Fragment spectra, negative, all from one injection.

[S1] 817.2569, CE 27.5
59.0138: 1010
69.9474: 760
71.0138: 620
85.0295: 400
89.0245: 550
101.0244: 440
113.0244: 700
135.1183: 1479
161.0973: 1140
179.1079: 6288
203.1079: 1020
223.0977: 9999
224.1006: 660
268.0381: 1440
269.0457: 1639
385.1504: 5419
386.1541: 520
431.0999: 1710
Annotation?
By mass alone: 135.1183 C10H15-, 113.0244 C5H5O3-, 89.0245 C3H5O3-, 71.0138 C3H3O2-, 59.0138 C2H3O2-.

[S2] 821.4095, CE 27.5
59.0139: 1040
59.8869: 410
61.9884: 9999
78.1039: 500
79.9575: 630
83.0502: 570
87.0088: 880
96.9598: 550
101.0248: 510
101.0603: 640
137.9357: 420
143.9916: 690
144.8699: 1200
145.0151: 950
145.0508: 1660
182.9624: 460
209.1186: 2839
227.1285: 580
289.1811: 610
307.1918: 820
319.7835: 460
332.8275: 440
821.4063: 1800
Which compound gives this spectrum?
By mass alone: 145.0508 C6H9O4-, 101.0248 C4H5O3-, 87.0088 C3H3O3-, 83.0502 C5H7O-, 59.0139 C2H3O2-.

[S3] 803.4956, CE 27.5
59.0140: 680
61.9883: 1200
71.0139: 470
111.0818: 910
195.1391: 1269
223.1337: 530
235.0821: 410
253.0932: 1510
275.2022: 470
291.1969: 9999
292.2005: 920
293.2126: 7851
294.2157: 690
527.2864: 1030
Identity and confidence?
Best ion formula, uncertain: C45H71O12-.
Peaks:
  59.0140 C2H3O2-
  71.0139 C3H3O2-
  111.0818 C7H11O-
  195.1391 C12H19O2-
  223.1337 C13H19O3-
  235.0821 C9H15O7-
  253.0932 C9H17O8-
  275.2022 C18H27O2-
  291.1969 C18H27O3-
  293.2126 C18H29O3-
  527.2864 C27H43O10-

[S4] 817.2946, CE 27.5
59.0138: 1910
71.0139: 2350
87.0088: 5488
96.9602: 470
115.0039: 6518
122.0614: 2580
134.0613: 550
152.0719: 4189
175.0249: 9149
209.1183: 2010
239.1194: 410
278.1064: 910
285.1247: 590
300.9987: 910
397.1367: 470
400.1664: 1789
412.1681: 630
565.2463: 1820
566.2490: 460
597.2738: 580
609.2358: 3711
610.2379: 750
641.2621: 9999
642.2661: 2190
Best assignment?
Precursor loses C6H8O6 to 641.2621. By mass alone: 152.0719 C8H10NO2-, 122.0614 C7H8NO-, 115.0039 C4H3O4-, 87.0088 C3H3O3-, 71.0139 C3H3O2-, 59.0138 C2H3O2-.

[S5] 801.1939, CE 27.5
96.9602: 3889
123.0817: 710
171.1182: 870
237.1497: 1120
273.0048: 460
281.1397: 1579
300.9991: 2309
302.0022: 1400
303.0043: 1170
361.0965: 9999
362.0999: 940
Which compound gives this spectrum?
By mass alone: 171.1182 C13H15-, 123.0817 C8H11O-.

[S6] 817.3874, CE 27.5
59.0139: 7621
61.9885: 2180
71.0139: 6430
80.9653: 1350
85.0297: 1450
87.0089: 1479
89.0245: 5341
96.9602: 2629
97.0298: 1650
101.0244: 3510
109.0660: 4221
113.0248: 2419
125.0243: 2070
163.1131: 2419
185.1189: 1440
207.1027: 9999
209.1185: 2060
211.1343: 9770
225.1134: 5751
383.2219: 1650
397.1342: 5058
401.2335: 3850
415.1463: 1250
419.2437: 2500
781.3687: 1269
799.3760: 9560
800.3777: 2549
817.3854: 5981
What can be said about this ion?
Best ion formula, uncertain: C39H61O18-.
Peaks:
  59.0139 C2H3O2-
  71.0139 C3H3O2-
  85.0297 C4H5O2-
  87.0089 C3H3O3-
  89.0245 C3H5O3-
  97.0298 C5H5O2-
  101.0244 C4H5O3-
  109.0660 C7H9O-
  113.0248 C5H5O3-
  125.0243 C6H5O3-
  163.1131 C11H15O-
  185.1189 C10H17O3-
  207.1027 C12H15O3-
  209.1185 C12H17O3-
  211.1343 C12H19O3-
  225.1134 C12H17O4-
  401.2335 C24H33O5-
  415.1463 C15H27O13-
  419.2437 C24H35O6-
  781.3687 C39H57O16- (2 H2O lost)
  799.3760 C39H59O17- (H2O lost)
  817.3854 C39H61O18- (precursor)

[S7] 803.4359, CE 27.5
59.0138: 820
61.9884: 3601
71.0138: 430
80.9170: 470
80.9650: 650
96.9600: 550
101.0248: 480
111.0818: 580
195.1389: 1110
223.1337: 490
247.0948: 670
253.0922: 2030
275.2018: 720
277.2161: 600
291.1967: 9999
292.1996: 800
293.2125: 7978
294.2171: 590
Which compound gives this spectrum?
By mass alone: 111.0818 C7H11O-, 59.0138 C2H3O2-.

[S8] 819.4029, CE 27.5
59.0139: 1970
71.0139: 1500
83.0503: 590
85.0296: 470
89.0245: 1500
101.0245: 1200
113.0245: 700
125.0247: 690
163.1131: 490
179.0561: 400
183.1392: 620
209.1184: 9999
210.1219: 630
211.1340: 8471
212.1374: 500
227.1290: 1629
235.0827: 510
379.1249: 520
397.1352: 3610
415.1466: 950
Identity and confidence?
By mass alone: 125.0247 C6H5O3-, 113.0245 C5H5O3-, 101.0245 C4H5O3-, 89.0245 C3H5O3-, 83.0503 C5H7O-, 71.0139 C3H3O2-, 59.0139 C2H3O2-. Possible markers: 89.0245 (lactate).

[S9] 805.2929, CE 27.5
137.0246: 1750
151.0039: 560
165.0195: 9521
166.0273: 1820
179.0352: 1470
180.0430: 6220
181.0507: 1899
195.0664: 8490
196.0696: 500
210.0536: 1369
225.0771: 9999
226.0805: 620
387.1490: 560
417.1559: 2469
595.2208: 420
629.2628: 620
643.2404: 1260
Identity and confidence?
[M-H]- of C39H50O18; a weak lead is COc1cc(C(O)C(CO)Oc2c(OC)cc(C3OCC4C(c5cc(OC)c(OC6OC(CO)C(O)C(O)C6O)c(OC)c5)OCC34)cc2OC)cc(OC)c1O or something close to it. Class: Lignan glycosides.
Peaks:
  137.0246 C7H5O3-
  165.0195 C8H5O4-
  166.0273 C8H6O4-•
  179.0352 C9H7O4-
  180.0430 C9H8O4-•
  181.0507 C9H9O4-
  195.0664 C10H11O4-
  210.0536 C10H10O5-•
  225.0771 C11H13O5-
  417.1559 C22H25O8-
  595.2208 C32H35O11-
  629.2628 C33H41O12-
  643.2404 C33H39O13-

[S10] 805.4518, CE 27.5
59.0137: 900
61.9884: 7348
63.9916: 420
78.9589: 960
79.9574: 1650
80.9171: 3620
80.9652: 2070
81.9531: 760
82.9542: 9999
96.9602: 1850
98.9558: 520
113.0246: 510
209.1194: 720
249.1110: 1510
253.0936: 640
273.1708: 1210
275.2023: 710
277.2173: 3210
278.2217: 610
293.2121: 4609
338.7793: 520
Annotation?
By mass alone: 113.0246 C5H5O3-, 59.0137 C2H3O2-.

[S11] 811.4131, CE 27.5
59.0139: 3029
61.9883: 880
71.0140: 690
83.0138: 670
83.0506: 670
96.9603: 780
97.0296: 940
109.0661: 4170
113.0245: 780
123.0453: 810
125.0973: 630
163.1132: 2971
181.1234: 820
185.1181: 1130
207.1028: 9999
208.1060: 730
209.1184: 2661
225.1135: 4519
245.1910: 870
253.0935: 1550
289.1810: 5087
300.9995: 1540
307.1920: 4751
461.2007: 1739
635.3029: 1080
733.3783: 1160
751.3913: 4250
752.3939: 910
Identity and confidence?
Best ion formula, uncertain: C41H63O16-.
Peaks:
  59.0139 C2H3O2-
  71.0140 C3H3O2-
  83.0138 C4H3O2-
  83.0506 C5H7O-
  97.0296 C5H5O2-
  109.0661 C7H9O-
  113.0245 C5H5O3-
  123.0453 C7H7O2-
  125.0973 C8H13O-
  163.1132 C11H15O-
  181.1234 C11H17O2-
  185.1181 C10H17O3-
  207.1028 C12H15O3-
  209.1184 C12H17O3-
  225.1135 C12H17O4-
  245.1910 C17H25O-
  253.0935 C9H17O8-
  289.1810 C18H25O3-
  307.1920 C18H27O4-
  751.3913 C39H59O14- (C2H4O2 lost)

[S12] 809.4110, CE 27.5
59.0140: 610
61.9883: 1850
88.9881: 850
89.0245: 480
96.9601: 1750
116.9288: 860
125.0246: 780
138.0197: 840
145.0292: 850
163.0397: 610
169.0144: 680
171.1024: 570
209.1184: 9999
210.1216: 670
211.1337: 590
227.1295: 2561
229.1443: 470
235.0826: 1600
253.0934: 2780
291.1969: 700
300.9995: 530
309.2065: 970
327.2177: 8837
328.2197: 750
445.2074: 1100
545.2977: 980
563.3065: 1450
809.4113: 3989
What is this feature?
By mass alone: 138.0197 C6H4NO3-, 125.0246 C6H5O3-, 59.0140 C2H3O2-.

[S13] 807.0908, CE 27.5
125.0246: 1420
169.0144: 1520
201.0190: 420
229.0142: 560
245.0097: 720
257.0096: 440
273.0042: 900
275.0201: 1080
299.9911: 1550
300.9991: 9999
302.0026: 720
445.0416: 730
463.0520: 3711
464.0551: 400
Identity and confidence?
Likely formula C33H28O24 ([M-H]-, ion C33H27O24-).
Peaks:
  125.0246 C6H5O3-
  169.0144 C7H5O5-
  275.0201 C13H7O7-
  445.0416 C20H13O12-
  463.0520 C20H15O13-

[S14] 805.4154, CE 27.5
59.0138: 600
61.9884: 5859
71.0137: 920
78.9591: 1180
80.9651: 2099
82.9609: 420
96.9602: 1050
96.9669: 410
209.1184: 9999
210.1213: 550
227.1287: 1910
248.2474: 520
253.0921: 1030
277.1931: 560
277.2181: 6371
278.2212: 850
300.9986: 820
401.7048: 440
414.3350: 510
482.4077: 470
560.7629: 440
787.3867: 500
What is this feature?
By mass alone: 71.0137 C3H3O2-, 59.0138 C2H3O2-.

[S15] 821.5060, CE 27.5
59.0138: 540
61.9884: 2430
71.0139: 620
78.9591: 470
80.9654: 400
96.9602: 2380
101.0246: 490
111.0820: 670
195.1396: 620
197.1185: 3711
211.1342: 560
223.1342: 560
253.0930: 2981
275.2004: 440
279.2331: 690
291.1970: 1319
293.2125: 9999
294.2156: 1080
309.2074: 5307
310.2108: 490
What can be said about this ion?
By mass alone: 111.0820 C7H11O-, 71.0139 C3H3O2-, 59.0138 C2H3O2-.

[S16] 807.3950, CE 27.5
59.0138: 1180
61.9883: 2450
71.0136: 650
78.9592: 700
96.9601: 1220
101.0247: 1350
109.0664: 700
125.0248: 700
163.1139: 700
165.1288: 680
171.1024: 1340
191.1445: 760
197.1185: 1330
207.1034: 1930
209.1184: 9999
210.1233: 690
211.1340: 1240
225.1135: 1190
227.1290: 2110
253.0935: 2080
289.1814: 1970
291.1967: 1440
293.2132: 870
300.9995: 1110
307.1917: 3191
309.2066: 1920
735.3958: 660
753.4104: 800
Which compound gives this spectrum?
By mass alone: 165.1288 C11H17O-, 125.0248 C6H5O3-, 109.0664 C7H9O-, 101.0247 C4H5O3-, 71.0136 C3H3O2-, 59.0138 C2H3O2-.

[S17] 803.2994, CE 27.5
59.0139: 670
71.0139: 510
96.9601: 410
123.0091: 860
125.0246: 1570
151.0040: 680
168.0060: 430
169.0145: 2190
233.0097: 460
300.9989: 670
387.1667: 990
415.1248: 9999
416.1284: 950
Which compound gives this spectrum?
By mass alone: 125.0246 C6H5O3-, 71.0139 C3H3O2-, 59.0139 C2H3O2-.

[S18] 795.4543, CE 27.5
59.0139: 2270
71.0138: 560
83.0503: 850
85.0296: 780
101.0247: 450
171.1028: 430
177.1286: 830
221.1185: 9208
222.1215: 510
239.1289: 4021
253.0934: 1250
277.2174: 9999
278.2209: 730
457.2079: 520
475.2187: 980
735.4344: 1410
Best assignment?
Best ion formula, uncertain: C42H67O14-.
Peaks:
  59.0139 C2H3O2-
  71.0138 C3H3O2-
  83.0503 C5H7O-
  85.0296 C4H5O2-
  101.0247 C4H5O3-
  171.1028 C9H15O3-
  177.1286 C12H17O-
  221.1185 C13H17O3-
  239.1289 C13H19O4-
  253.0934 C9H17O8-
  277.2174 C18H29O2-
  457.2079 C22H33O10-
  475.2187 C22H35O11-
  735.4344 C40H63O12- (C2H4O2 lost)

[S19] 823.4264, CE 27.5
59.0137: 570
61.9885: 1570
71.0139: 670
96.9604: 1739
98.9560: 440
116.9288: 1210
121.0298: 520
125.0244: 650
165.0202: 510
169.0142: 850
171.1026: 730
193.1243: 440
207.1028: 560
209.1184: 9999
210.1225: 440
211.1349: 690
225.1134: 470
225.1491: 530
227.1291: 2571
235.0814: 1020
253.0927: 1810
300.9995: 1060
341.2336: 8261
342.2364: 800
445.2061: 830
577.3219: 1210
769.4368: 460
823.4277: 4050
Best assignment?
By mass alone: 171.1026 C9H15O3-, 125.0244 C6H5O3-, 71.0139 C3H3O2-, 59.0137 C2H3O2-.

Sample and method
Study organism: Punica granatum
Mass spectrometer: Q Exactive
Title: Reference metabolome of Punica granatum, several tissues, redundant spectra removed
